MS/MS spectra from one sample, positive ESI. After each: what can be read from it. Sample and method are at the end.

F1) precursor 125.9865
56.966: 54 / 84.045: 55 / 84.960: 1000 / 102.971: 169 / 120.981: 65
Probably not a sample metabolite as such: calcium adduct ion, CaC3H4NO2+. RT 3.6 min.

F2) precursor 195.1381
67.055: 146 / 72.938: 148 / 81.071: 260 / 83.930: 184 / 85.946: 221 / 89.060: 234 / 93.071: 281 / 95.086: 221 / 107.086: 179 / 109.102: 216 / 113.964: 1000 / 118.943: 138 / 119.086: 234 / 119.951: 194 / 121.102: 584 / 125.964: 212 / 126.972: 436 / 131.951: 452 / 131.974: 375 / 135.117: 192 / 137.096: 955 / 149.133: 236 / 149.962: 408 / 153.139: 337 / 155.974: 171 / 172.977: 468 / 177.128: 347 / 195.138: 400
C12H19O2+; most likely C12H18O2 as [M+H]+. No structure assigned. RT 3.6 min.

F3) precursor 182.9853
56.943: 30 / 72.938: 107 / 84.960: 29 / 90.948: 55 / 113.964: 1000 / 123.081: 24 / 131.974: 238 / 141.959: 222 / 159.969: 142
Reads as inorganic or metal-containing ion. RT 3.6 min.

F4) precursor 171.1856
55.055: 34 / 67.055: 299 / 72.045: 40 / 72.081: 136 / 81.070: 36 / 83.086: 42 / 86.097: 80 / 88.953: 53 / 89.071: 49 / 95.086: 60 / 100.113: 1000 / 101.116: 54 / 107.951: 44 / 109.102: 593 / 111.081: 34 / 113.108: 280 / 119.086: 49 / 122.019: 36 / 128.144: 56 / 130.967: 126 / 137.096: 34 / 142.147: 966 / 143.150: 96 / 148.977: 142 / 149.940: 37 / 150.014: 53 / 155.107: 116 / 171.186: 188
C10H23N2+; most likely C10H22N2 as [M+H]+. No structure assigned. RT 3.6 min.
Assigned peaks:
- 171.186 precursor
- 128.144 C8H18N+ (C2H5N lost)
- 113.108 C6H13N2+ (C4H10 lost)
- 100.113 C6H14N+ (C4H9N lost)
- 86.097 C5H12N+ (C5H11N lost)
- 83.086 C6H11+ (C4H12N2 lost)
- 72.081 C4H10N+ (C6H13N lost)
- 67.055 C5H7+

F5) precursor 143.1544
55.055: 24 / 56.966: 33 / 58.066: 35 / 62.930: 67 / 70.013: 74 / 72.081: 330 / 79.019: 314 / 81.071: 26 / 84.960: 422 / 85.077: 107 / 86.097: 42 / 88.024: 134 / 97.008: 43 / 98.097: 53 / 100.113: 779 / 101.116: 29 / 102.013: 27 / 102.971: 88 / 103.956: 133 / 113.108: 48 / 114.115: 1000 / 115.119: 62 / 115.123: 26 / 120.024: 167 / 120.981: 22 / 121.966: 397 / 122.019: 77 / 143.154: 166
C8H19N2+; most likely C8H18N2 as [M+H]+. No structure assigned. RT 3.6 min.
Assigned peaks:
- 143.154 precursor
- 113.108 C6H13N2+ (C2H6 lost)
- 100.113 C6H14N+ (C2H5N lost)
- 98.097 C6H12N+ (C2H7N lost)
- 86.097 C5H12N+ (C3H7N lost)
- 85.077 C4H9N2+ (C4H10 lost)
- 72.081 C4H10N+ (C4H9N lost)

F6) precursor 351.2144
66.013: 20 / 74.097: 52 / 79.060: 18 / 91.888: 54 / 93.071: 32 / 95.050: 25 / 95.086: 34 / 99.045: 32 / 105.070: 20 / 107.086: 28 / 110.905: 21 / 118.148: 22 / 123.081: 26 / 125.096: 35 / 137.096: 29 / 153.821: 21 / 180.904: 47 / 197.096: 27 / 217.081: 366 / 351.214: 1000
Ion formula C18H32NaO5+; adduct and structure open. Another ion of the same compound would help confirm this. RT 3.6 min.

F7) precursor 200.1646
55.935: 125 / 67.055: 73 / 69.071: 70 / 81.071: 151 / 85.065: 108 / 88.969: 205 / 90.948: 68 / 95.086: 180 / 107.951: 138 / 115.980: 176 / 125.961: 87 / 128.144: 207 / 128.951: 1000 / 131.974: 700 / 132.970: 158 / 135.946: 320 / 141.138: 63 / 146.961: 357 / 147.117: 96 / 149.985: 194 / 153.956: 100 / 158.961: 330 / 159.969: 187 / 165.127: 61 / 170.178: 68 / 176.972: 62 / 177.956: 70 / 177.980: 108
Ion formula probably C11H22NO2+. Some main peaks are unassigned, so the spectrum may be mixed. RT 3.7 min.

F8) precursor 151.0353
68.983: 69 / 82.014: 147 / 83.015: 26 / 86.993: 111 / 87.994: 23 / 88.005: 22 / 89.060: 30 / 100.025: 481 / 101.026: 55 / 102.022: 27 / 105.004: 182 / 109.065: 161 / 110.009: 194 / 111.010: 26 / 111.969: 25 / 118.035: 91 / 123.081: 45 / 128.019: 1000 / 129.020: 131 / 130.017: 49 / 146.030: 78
Probably not a sample metabolite as such: magnesium adduct ion, MgC5H7N2O2+. RT 3.7 min.

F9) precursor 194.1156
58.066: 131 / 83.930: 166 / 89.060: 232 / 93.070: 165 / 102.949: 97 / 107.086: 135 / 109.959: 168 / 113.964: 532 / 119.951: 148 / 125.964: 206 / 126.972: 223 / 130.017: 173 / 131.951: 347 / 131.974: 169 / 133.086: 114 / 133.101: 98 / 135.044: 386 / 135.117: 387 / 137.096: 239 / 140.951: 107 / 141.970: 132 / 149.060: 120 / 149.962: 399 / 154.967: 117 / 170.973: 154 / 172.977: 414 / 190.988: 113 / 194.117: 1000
Reads as inorganic or metal-containing ion. This scan alone may not settle the call. RT 3.7 min.

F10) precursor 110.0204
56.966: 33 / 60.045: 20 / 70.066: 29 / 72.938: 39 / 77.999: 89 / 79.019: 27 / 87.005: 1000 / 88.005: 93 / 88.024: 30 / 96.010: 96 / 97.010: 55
Probably not a sample metabolite as such: magnesium adduct ion, MgC2H4N3O+. This scan alone may not settle the call. RT 3.8 min.

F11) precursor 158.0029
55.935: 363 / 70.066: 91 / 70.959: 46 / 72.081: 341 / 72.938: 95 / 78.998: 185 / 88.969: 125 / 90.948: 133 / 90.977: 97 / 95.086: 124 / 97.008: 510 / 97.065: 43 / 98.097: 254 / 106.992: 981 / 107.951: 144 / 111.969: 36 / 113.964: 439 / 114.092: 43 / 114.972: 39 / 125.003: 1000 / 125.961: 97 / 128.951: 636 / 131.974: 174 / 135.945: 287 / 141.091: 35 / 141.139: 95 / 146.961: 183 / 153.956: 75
Formula: undetermined. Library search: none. RT 3.8 min.

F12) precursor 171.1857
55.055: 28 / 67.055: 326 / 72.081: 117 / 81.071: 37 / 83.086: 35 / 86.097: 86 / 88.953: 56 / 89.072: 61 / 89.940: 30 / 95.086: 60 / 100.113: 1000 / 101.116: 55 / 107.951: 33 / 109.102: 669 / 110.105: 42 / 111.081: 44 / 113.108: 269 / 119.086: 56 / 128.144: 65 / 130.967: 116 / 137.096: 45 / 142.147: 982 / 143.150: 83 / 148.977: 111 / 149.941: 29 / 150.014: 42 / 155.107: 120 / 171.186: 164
C10H23N2+; most likely C10H22N2 as [M+H]+. No structure assigned. RT 3.8 min.
Assigned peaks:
- 171.186 precursor
- 128.144 C8H18N+ (C2H5N lost)
- 113.108 C6H13N2+ (C4H10 lost)
- 100.113 C6H14N+ (C4H9N lost)
- 86.097 C5H12N+ (C5H11N lost)
- 72.081 C4H10N+ (C6H13N lost)
- 67.055 C5H7+

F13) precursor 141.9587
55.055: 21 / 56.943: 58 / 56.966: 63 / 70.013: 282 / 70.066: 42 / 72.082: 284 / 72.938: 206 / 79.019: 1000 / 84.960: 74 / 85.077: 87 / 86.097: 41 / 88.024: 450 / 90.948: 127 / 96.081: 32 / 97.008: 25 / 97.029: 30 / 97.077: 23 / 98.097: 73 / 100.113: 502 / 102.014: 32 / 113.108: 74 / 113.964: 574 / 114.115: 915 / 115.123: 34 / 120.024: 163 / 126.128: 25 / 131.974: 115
Probably not a sample metabolite as such: iron adduct ion, FeC3H4NO2+. This scan alone may not settle the call. RT 3.9 min.

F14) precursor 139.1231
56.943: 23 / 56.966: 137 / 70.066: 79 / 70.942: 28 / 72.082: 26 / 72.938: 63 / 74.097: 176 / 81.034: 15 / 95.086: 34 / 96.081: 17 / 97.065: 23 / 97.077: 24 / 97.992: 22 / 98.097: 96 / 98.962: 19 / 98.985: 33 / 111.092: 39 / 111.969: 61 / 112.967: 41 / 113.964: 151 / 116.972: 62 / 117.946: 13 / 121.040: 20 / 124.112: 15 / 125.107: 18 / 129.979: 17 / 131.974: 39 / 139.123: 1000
Ion formula probably C8H15N2+. This spectrum alone may not be enough to confirm it. RT 3.9 min.

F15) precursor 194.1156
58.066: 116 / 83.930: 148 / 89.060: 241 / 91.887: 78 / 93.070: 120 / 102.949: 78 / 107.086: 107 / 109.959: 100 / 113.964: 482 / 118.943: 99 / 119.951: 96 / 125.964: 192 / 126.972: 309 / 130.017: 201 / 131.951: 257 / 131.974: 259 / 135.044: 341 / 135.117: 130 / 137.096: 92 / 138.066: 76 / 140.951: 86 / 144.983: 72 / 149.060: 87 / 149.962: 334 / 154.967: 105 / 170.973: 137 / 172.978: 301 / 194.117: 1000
Reads as inorganic or metal-containing ion. This scan alone may not settle the call. RT 3.9 min.

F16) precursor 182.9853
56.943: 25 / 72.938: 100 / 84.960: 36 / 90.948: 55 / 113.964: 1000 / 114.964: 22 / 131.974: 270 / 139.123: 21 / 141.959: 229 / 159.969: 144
Reads as inorganic or metal-containing ion. RT 4.0 min.

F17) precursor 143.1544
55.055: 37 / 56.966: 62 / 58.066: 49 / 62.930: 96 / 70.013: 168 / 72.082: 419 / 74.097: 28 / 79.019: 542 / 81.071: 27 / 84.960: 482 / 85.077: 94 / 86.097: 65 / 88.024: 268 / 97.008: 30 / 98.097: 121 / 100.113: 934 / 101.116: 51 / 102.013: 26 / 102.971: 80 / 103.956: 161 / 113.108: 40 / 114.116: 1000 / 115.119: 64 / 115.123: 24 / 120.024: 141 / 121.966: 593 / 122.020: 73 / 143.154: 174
C8H19N2+; most likely C8H18N2 as [M+H]+. No structure assigned. RT 4.0 min.
Assigned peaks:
- 143.154 precursor
- 100.113 C6H14N+ (C2H5N lost)
- 98.097 C6H12N+ (C2H7N lost)
- 86.097 C5H12N+ (C3H7N lost)
- 85.077 C4H9N2+ (C4H10 lost)
- 72.082 C4H10N+ (C4H9N lost)
- 58.066 C3H8N+ (C5H11N lost)

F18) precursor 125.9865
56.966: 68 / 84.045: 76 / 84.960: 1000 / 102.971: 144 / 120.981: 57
Probably not a sample metabolite as such: calcium adduct ion, CaC3H4NO2+. RT 4.0 min.

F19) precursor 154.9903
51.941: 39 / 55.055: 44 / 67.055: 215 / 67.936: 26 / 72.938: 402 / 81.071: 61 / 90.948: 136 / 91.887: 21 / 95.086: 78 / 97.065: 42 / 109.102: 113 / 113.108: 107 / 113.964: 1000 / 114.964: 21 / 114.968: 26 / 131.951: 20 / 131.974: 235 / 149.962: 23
Probably not a sample metabolite as such: iron adduct ion, FeC4H7N2O+. RT 4.0 min.

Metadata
Organism: Homo sapiens
Mass spectrometer: Q Exactive
Study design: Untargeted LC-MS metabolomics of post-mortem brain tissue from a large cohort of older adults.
Material: brain tissue
Study: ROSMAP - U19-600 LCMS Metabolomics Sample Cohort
